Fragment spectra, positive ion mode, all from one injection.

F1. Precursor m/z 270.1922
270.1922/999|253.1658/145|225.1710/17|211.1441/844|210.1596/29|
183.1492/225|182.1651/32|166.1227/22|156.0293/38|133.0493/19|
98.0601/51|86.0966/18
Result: Tentatively cyclo(L-Leu-Arg), CC(C)CC1NC(=O)C(CCCNC(=N)N)NC1=O or a related isomer (C12H23N5O2, [M+H]+). Class: Carboxylic acids and derivatives. RT = 3.5 min.
Chance of each structure for C12H23N5O2 [M+H]+: 43% cyclo(L-Leu-Arg), CC(C)CC1NC(=O)C(CCCNC(=N)N)NC1=O; 7% CCC(C)C1NC(=O)C(CCCNC(=N)N)NC1=O (in silico); 50% something else
Annotated peaks: 98.0601: C5H8NO+; 183.1492: C10H19N2O+ loss of C2H5N3O; 211.1441: C11H19N2O2+ loss of CH5N3; 253.1658: C12H21N4O2+ loss of NH3; 270.1922: precursor

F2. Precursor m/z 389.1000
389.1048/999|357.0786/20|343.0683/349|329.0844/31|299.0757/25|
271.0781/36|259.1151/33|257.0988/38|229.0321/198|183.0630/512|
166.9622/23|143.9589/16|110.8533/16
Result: Tentative formulas, best first: C19H21N2O3S2+, score 0.24. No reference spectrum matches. RT = 3.5 min

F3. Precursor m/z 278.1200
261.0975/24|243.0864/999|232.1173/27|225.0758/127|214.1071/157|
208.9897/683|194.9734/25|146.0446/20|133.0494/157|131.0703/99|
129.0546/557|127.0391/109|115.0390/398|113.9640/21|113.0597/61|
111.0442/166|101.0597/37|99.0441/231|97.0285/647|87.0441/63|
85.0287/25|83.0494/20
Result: Small ions: 113.0597 C6H9O2+, 111.0442 C6H7O2+, 99.0441 C5H7O2+, 97.0285 C5H5O2+, 87.0441 C4H7O2+. No confident formula. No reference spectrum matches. RT = 3.5 min

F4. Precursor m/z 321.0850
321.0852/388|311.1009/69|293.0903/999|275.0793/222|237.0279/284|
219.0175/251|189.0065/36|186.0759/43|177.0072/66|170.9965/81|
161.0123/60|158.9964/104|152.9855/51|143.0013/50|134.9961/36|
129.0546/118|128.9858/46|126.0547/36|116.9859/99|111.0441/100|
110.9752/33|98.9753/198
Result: Likely metal adduct ion. RT = 3.6 min

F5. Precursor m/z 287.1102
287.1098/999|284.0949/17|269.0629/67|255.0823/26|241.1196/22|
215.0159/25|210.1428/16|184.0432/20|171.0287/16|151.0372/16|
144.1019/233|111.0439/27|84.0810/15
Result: Small ions: 84.0810 C5H10N+. No confident formula. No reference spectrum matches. RT = 3.4 min

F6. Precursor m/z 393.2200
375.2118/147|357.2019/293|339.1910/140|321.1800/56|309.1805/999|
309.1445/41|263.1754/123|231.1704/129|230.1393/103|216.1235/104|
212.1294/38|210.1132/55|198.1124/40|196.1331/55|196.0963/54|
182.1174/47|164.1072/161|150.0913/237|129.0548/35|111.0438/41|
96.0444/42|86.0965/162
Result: Small ions: 164.1072 C10H14NO+, 86.0965 C5H12N+. Commonly read as 86.0965 (leucine or isoleucine immonium), though other structures fit. No confident formula. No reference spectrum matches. RT = 3.5 min

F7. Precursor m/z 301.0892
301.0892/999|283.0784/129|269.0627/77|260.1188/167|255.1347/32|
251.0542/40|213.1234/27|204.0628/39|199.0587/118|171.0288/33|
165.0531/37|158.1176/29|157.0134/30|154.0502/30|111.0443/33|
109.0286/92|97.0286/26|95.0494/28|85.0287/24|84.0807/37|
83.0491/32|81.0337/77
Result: Mass differences fit H2O to 283.0784, CH4O to 269.0627. Small ions: 154.0502 C7H8NO3+, 111.0443 C6H7O2+, 109.0286 C6H5O2+, 97.0286 C5H5O2+, 95.0494 C6H7O+, 85.0287 C4H5O2+, 84.0807 C5H10N+, 83.0491 C5H7O+, 81.0337 C5H5O+. Commonly read as 84.0807 (lysine or pipecolate immonium), though other structures fit. No confident formula. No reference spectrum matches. RT = 3.6 min

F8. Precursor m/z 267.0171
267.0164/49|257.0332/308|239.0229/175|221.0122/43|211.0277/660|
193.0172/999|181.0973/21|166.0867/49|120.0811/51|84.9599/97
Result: Likely metal adduct ion. RT = 3.5 min

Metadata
Organism or sample type: Serratia plymuthica
Mass spectrometer: Q-Exactive
Study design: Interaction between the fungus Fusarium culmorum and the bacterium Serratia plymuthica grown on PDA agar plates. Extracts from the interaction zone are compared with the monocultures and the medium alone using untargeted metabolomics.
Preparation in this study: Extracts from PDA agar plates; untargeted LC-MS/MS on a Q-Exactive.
Treatment: monoculture
Medium: PDA agar
Title: Fusarium - Serratia Interaction
MassIVE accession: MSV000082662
